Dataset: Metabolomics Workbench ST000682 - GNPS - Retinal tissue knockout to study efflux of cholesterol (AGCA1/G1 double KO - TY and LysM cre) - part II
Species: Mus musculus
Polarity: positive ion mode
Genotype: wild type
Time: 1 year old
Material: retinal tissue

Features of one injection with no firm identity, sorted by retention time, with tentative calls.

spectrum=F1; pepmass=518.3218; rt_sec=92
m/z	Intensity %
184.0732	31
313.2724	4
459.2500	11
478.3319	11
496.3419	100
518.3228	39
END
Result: Composition C24H50NNaO7P+; not identified further. Much of the strong signal is not assigned to this ion.

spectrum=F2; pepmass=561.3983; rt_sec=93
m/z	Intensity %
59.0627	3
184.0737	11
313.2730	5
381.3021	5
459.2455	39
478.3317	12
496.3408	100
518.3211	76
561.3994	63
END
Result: Tentative composition C28H58NaO9+. This scan alone may not settle the call.

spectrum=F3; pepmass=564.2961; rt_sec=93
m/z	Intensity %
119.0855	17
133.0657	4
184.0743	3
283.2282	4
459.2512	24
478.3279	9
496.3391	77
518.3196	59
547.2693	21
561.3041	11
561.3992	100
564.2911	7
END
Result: Precursor loses NH3 to 547.2693. Low-mass fragments fit 119.0855 C9H11+.

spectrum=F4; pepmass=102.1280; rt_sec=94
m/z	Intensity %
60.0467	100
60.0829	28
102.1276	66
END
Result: Tentative composition C6H16N+. Much of the strong signal is not assigned to this ion.

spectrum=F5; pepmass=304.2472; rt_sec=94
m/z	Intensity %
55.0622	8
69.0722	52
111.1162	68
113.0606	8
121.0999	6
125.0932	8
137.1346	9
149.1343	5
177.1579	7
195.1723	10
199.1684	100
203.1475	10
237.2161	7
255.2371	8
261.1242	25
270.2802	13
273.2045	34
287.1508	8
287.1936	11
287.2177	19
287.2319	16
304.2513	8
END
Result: Tentative composition C16H34NO4+. This scan alone may not settle the call.

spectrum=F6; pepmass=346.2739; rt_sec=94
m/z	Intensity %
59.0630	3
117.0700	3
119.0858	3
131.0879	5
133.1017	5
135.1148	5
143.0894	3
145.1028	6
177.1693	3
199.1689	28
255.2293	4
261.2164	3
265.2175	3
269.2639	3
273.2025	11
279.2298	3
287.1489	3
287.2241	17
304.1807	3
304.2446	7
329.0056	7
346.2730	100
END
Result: Composition C22H36NO2+; not identified further.

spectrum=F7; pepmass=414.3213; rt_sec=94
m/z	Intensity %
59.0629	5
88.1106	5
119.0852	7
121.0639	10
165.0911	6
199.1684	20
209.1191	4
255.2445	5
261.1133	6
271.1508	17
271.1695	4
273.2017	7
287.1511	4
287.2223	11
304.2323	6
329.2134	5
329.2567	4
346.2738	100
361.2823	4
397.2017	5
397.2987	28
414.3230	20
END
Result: Tentative composition C23H44NO5+.
Fragment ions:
119.0852 C9H11+
121.0639 C8H9O+
165.0911 C10H13O2+
199.1684 C12H23O2+
287.2223 C16H31O4+ (loss of C7H13NO)
346.2738 C22H36NO2+ (loss of CH8O3)
414.3230 C23H44NO5+ precursor

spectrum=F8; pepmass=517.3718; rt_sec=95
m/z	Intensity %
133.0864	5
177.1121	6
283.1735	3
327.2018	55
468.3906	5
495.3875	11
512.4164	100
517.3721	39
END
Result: Composition C26H54NaO8+; not identified further. This ion alone may not settle the call. Much of the strong signal is not assigned to this ion.
